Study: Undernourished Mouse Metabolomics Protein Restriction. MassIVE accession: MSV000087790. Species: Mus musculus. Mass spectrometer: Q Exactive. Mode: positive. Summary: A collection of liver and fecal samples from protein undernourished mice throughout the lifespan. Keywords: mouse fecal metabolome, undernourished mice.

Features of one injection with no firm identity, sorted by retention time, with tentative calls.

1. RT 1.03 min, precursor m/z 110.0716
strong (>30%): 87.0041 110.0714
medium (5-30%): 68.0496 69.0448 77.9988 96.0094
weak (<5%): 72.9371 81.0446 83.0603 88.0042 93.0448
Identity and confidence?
Ion C5H8N3+, likely [M+H]+ of C5H7N3; structure open. Much of the strong signal is not assigned to this ion.

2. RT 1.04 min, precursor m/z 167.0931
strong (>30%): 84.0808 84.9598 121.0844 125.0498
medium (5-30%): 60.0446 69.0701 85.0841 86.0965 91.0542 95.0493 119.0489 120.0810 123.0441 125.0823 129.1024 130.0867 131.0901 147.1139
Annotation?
Tentative composition C7H11N4O+. This scan alone may not settle the call.

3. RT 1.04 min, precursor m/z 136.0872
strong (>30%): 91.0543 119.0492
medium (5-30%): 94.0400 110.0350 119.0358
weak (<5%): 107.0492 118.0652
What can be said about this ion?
The ion is C7H10N3+. This scan alone may not settle the call.
